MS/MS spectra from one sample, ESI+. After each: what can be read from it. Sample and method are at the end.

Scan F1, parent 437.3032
95.0858 (19.1) <C7H11+>
109.1013 (23.9) <C8H13+>
119.0857 (11.6) <C9H11+>
121.1018 (21.6) <C9H13+>
124.0392 (100.0)
133.1015 (10.8) <C10H13+>
145.1012 (24.3) <C11H13+>
161.1326 (10.1) <C12H17+>
173.1327 (10.7) <C13H17+>
437.3050 (52.9) <precursor>
Call: Ion formula probably C27H42NaO3+. This ion alone may not settle the call. (p = 0.65). RT = 4.1 min

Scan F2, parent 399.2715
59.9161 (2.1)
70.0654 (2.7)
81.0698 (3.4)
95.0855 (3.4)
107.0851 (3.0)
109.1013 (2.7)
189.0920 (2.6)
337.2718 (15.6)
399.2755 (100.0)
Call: By mass alone: 109.1013 C8H13+, 107.0851 C8H11+, 95.0855 C7H11+, 81.0698 C6H9+, 70.0654 C4H8N+. No confident formula. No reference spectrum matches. RT = 4.0 min

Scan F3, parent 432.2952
60.0448 (8.2) <C2H6NO+>
87.0440 (8.8) <C4H7O2+>
120.0655 (9.1) <C4H10NO3+>
128.0704 (31.2) <C6H10NO2+>
146.0811 (100.0) <C6H12NO3+>
204.1056 (4.6)
246.1698 (26.4) <C12H24NO4+>
293.2113 (6.1)
414.2301 (4.3)
432.2960 (14.3) <precursor>
Call: Ion formula probably C22H42NO7+. A better scan would help confirm this. (p = 0.74). RT = 3.9 min

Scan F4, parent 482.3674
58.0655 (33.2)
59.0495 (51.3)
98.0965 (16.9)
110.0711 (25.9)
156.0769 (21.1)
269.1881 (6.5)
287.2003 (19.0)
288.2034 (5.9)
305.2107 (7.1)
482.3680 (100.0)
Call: By mass alone: 156.0769 C6H10N3O2+, 110.0711 C5H8N3+, 98.0965 C6H12N+, 59.0495 C3H7O+, 58.0655 C3H8N+. No confident formula. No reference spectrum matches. RT = 3.9 min

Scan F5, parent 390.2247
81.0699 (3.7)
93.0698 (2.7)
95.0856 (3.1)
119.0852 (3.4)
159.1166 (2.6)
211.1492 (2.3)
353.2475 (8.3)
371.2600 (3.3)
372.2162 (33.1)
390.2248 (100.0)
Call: Ion formula probably C20H33NNaO5+. RT = 4.2 min

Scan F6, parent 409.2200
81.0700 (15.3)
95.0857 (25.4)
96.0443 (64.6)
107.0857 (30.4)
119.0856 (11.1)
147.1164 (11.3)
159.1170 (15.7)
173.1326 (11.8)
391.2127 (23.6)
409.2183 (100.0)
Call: By mass alone: 173.1326 C13H17+, 159.1170 C12H15+, 147.1164 C11H15+, 119.0856 C9H11+, 107.0857 C8H11+, 96.0443 C5H6NO+, 95.0857 C7H11+, 81.0700 C6H9+. Ranked ion formulas (unconfirmed): C21H28F3N4O+, score 0.22. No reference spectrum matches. RT = 4.1 min

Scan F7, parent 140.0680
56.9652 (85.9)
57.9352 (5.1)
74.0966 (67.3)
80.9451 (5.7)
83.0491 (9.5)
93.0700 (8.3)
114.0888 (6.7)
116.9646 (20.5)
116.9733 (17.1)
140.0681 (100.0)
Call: Ion formula probably C5H11NNaO2+. The call may need more than this one scan. Much of the strong signal is not assigned to this ion. RT = 4.0 min

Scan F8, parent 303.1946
81.0698 (14.6) <C6H9+>
93.0698 (10.3) <C7H9+>
95.0854 (14.8) <C7H11+>
124.0756 (24.0)
180.1018 (100.0)
239.1792 (29.7) <C18H23+>
247.1334 (9.6) <C15H19O3+>
257.1893 (38.7) <C18H25O+>
285.1844 (30.2) <C19H25O2+>
303.1952 (93.4) <precursor>
Call: The ion is C19H27O3+. A better scan would help confirm this. (p = 0.97). RT = 3.9 min

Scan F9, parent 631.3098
132.0417 (14.4) <C6H7NNaO+>
202.0836 (50.3) <C10H13NNaO2+>
203.0862 (5.6)
204.0631 (24.2) <C9H11NNaO3+>
205.0699 (10.8)
206.0787 (7.4) <C9H13NNaO3+>
325.1520 (20.5) <C17H22N2NaO3+>
327.1313 (14.0) <C16H20N2NaO4+>
328.1342 (16.1) <C22H18NO2+>
329.1467 (100.0)
Call: Ion formula probably C33H44N4NaO7+. (p = 0.51). RT = 4.2 min.
Candidates for C33H44N4O7 [M+Na]+, with the chance of each: CCC1=C(C)C(Cc2[nH]c(Cc3[nH]c(CC4NC(=O)C(C)=C4CCO)c(C)c3CCC(=O)O)c(CCC(=O)O)c2C)NC1=O (25%); something else (75%)

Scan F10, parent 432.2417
69.0703 (27.3) <C5H9+>
118.0861 (84.3) <C5H12NO2+>
120.0655 (44.7) <C4H10NO3+>
128.0704 (31.7) <C6H10NO2+>
146.0811 (100.0) <C6H12NO3+>
204.1050 (33.4) <C9H18NO2S+>
228.1054 (40.4) <C11H18NO2S+>
240.1057 (31.1) <C12H18NO2S+>
414.2308 (47.7) <C21H36NO5S+>
432.2401 (75.5) <precursor>
Call: Ion formula probably C21H38NO6S+. The call may need more than this one scan. (p = 0.58). RT = 4.0 min

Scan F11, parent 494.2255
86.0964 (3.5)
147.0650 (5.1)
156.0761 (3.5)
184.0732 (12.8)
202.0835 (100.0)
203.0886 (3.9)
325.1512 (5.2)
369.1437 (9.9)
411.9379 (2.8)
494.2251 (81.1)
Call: Ranked ion formulas (unconfirmed): C25H33N3NaO6+, score 0.21. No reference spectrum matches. RT = 3.8 min

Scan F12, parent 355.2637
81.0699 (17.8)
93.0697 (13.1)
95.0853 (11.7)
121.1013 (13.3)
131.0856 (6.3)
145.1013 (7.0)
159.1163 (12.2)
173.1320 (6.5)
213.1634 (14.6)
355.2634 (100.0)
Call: By mass alone: 173.1320 C13H17+, 159.1163 C12H15+, 145.1013 C11H13+, 131.0856 C10H11+, 121.1013 C9H13+, 95.0853 C7H11+, 93.0697 C7H9+, 81.0699 C6H9+. No confident formula. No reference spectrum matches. RT = 3.8 min

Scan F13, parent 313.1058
84.0809 (2.5)
121.1013 (1.5)
130.0863 (2.1)
211.0751 (16.1) <C14H11O2+>
225.0906 (3.1)
253.0856 (100.0) <C16H13O3+>
254.0895 (7.0)
267.1011 (2.3)
295.0963 (3.4)
313.1062 (73.4) <precursor>
Call: Ion formula probably C18H17O5+. (p = 0.63). RT = 3.9 min.
Candidates for C18H16O5 [M+H]+, with the chance of each: Combretastatin D-1, O=C1CCc2ccc(O)c(c2)Oc2ccc(cc2)C2OC2CO1 (26%); O=C1CCc2ccc(O)c(c2)Oc2cccc(c2)C2OC2CO1 (4%); something else (70%)

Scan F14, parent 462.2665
126.0218 (100.0) <C2H8NO3S+>
159.1167 (22.7) <C12H15+>
199.1479 (24.4) <C15H19+>
208.0636 (30.4) <C7H14NO4S+>
209.1323 (48.3) <C16H17+>
213.1636 (19.1) <C16H21+>
227.1430 (40.0) <C16H19O+>
319.2413 (50.2) <C24H31+>
337.2519 (82.9) <C24H33O+>
462.2669 (69.7) <precursor>
Call: Ion formula probably C26H40NO4S+. (p = 0.64). RT = 4.1 min

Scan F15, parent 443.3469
81.0700 (7.4) <C6H9+>
84.0808 (58.0) <C5H10N+>
130.0862 (40.6) <C6H12NO2+>
137.0597 (12.8) <C8H9O2+>
159.1172 (6.9) <C12H15+>
172.1331 (6.6) <C9H18NO2+>
271.2370 (23.2) <C15H31N2O2+>
301.2113 (100.0) <C15H29N2O4+>
302.2137 (7.1)
443.3488 (14.8) <precursor>
Call: Ion C24H47N2O5+, likely [M+H]+ of C24H46N2O5; structure open. Class: Carboxylic acids and derivatives. (p = 0.78). RT = 4.2 min

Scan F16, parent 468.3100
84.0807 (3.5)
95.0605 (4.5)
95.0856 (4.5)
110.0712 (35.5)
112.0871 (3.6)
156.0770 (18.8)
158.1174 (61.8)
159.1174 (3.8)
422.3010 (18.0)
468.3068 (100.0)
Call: By mass alone: 158.1174 C8H16NO2+, 156.0770 C6H10N3O2+, 112.0871 C5H10N3+, 110.0712 C5H8N3+, 95.0856 C7H11+, 95.0605 C5H7N2+, 84.0807 C5H10N+. No confident formula. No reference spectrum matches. RT = 4.1 min

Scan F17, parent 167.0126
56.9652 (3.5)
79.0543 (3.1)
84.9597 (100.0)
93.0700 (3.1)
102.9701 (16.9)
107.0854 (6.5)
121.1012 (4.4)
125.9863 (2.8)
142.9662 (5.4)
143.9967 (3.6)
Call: Reads as calcium adduct ion (CaC5H7N2O2+). (p = 0.54). RT = 4.1 min

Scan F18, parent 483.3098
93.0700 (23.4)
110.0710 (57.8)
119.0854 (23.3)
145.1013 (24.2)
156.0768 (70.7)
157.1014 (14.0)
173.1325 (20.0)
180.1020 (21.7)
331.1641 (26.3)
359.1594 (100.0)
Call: The ion is C30H43O5+. This ion alone may not settle the call. RT = 4.1 min

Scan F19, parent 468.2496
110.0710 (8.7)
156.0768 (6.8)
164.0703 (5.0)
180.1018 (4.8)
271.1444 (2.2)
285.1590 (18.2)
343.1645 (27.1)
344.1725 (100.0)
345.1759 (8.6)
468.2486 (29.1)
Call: By mass alone: 156.0768 C6H10N3O2+, 110.0710 C5H8N3+. Ranked ion formulas (unconfirmed): C26H34N3O5+, score 0.14. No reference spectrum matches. RT = 3.8 min

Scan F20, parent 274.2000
91.0541 (57.8) <C7H7+>
95.0854 (52.4) <C7H11+>
105.0696 (93.4) <C8H9+>
107.0857 (33.2) <C8H11+>
119.0855 (87.7) <C9H11+>
131.0854 (49.9) <C10H11+>
133.1010 (100.0) <C10H13+>
145.1007 (54.3) <C11H13+>
147.1169 (76.1) <C11H15+>
159.1171 (70.2) <C12H15+>
Call: Ion formula probably C14H28NO4+. (p = 0.78). RT = 4.1 min

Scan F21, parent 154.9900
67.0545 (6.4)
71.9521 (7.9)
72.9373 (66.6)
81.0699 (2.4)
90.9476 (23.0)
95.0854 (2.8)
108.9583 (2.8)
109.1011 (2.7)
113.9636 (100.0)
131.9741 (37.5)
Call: Reads as inorganic or metal-containing ion. (p = 0.80). RT = 3.9 min

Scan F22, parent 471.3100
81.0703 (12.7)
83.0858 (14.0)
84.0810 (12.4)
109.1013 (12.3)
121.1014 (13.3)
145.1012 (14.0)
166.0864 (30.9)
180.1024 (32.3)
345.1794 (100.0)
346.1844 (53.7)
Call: By mass alone: 166.0864 C9H12NO2+, 145.1012 C11H13+, 121.1014 C9H13+, 109.1013 C8H13+, 84.0810 C5H10N+, 83.0858 C6H11+, 81.0703 C6H9+. No confident formula. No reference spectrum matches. RT = 3.9 min

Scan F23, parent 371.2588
81.0697 (19.3) <C6H9+>
95.0849 (21.5) <C7H11+>
121.1005 (18.4) <C9H13+>
133.0223 (20.4)
145.1003 (21.3) <C11H13+>
159.1161 (24.0) <C12H15+>
211.1474 (23.6) <C16H19+>
335.2351 (25.2)
353.1743 (54.5)
353.2461 (100.0) <C24H33O2+>
Call: Ion C24H35O3+, likely [M+H-2H2O]+ of C24H38O5; structure open. Class: Steroids and steroid derivatives. (p = 0.78). RT = 4.0 min.
Candidates for C24H38O5 [M+H-2H2O]+, with the chance of each: CC(CCC(=O)O)C1CCC2C3C(=CC(O)C12C)C1(C)CCC(O)CC1CC3O (8%); CC(CCC(=O)O)C1CCC2C3C(=O)C(O)C4CC(O)CCC4(C)C3CCC12C (6%); CC(CCC(=O)O)C1CCC2C3C(O)CC4CC(O)CCC4(C)C3C(=O)CC12C (4%); something else (82%)

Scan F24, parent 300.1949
84.0805 (2.7) <C5H10N+>
95.0853 (3.4) <C7H11+>
105.0695 (3.2) <C8H9+>
119.0851 (3.6) <C9H11+>
147.1162 (2.5) <C11H15+>
157.1011 (4.6) <C12H13+>
159.1171 (2.3) <C12H15+>
200.1059 (4.0) <C13H14NO+>
229.1091 (11.0) <C14H15NO2+•>
300.1950 (100.0) <precursor>
Call: Ion formula probably C19H26NO2+. (p = 0.85). RT = 3.9 min

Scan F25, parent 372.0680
58.0656 (50.4) <C3H8N+>
76.0758 (90.5) <C3H10NO+>
117.0482 (31.5) <C4H9N2S+>
118.0321 (47.4) <C4H8NOS+>
135.0586 (100.0) <C4H11N2OS+>
210.0218 (34.3) <C9H8NO3S+>
256.0265 (29.3) <C10H10NO5S+>
353.1750 (26.7)
353.2469 (45.8)
354.2544 (21.5)
Call: Ion C14H18N3O5S2+, likely [M+H]+ of C14H17N3O5S2; structure open. Class: Benzothiazines. (p = 0.79). RT = 4.0 min.
Candidates for C14H17N3O5S2 [M+H]+, with the chance of each: CC(O)CNC(=S)NC(=O)C1=C(O)c2ccccc2S(=O)(=O)N1C (in silico) (12%); something else (88%)

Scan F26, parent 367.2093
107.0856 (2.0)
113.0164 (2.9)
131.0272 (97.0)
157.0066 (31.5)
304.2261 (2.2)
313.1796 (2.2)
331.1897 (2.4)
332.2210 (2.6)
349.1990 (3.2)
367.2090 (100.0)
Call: Ion formula probably C18H32NaO6+. A better scan would help confirm this. Much of the strong signal is not assigned to this ion. RT = 4.0 min

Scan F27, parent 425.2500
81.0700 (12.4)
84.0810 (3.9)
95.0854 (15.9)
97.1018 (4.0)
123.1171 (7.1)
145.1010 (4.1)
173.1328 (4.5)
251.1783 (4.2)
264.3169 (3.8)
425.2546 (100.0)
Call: By mass alone: 173.1328 C13H17+, 145.1010 C11H13+, 123.1171 C9H15+, 97.1018 C7H13+, 95.0854 C7H11+, 84.0810 C5H10N+, 81.0700 C6H9+. No confident formula. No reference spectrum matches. RT = 4.1 min

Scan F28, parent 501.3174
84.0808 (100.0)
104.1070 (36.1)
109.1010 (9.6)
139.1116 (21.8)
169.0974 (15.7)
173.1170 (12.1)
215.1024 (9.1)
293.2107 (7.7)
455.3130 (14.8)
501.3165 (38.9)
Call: Neutral losses: CH2O2 to 455.3130. Ranked ion formulas (unconfirmed): C25H45N2O8+, score 0.72; C26H41N6O4+, score 0.10. If right, neutral C25H44N2O8, [M+H]+. Under C25H45N2O8+: peaks explained: 455.3130 C24H43N2O6+, 293.2107 C18H29O3+, 215.1024 C9H15N2O4+, 173.1170 C9H17O3+, 169.0974 C8H13N2O2+, 139.1116 C9H15O+, 109.1010 C8H13+, 104.1070 C5H14NO+, 84.0808 C5H10N+. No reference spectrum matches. RT = 4.2 min

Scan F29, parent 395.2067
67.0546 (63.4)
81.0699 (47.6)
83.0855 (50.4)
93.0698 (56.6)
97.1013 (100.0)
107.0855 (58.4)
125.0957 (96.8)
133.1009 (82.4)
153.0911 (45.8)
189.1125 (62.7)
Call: By mass alone: 153.0911 C9H13O2+, 133.1009 C10H13+, 125.0957 C8H13O+, 107.0855 C8H11+, 97.1013 C7H13+, 93.0698 C7H9+, 83.0855 C6H11+, 81.0699 C6H9+, 67.0546 C5H7+. No confident formula. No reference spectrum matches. RT = 4.1 min

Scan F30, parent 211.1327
81.0700 (56.7) <C6H9+>
91.0541 (35.5) <C7H7+>
105.0698 (42.2) <C8H9+>
119.0854 (40.3) <C9H11+>
123.1167 (33.1) <C9H15+>
147.1167 (100.0) <C11H15+>
157.1011 (32.5) <C12H13+>
165.1272 (21.4) <C11H17O+>
175.1117 (25.2) <C12H15O+>
211.1310 (23.6) <precursor>
Call: Tentatively the lipid FA 12:2;O2 (C12H20O4, [M+H-H2O]+). (p = 0.51). RT = 4.0 min

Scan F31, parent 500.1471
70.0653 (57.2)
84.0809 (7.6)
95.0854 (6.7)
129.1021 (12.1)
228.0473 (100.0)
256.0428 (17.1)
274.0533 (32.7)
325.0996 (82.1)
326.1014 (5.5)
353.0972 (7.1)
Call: By mass alone: 129.1021 C6H13N2O+, 95.0854 C7H11+, 84.0809 C5H10N+, 70.0653 C4H8N+. No confident formula. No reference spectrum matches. RT = 3.9 min

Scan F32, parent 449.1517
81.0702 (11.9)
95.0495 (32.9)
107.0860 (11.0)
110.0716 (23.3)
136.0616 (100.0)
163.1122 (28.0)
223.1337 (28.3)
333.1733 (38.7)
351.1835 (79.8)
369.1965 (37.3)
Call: Neutral losses: SO3 to 369.1965. By mass alone: 163.1122 C11H15O+, 136.0616 C5H6N5+, 107.0860 C8H11+, 95.0495 C6H7O+, 81.0702 C6H9+. No confident formula. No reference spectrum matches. RT = 4.0 min

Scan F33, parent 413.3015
93.0697 (5.3) <C7H9+>
95.0855 (5.9) <C7H11+>
97.1009 (5.9) <C7H13+>
102.0913 (6.4) <C5H12NO+>
107.0854 (5.7) <C8H11+>
125.0960 (5.3) <C8H13O+>
253.1933 (5.4)
334.2362 (46.3) <C20H32NO3+>
352.2492 (8.1) <C20H34NO4+>
413.3014 (100.0) <precursor>
Call: Ion formula probably C22H41N2O5+. A better scan would help confirm this. (p = 0.77). RT = 3.9 min

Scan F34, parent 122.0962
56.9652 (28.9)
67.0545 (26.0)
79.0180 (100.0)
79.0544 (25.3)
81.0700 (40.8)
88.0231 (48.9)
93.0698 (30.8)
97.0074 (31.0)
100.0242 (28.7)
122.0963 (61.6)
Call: The ion is C8H12N+. RT = 4.1 min

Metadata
Sample origin: Mus musculus
MS platform: Q Exactive
Study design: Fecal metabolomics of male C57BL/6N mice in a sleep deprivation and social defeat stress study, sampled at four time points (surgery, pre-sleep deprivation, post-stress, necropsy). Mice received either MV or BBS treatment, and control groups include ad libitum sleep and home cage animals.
Material: stool
Method: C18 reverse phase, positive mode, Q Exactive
Strain: C57BL/6N
Time: surgery
Sleep: sleep deprivation
Treatment: BBS (control)
Extract: methanol-water (1:1)
Latitude and longitude as deposited: 42.06 N, 87.67 W
Project: ONR Primary - Stool
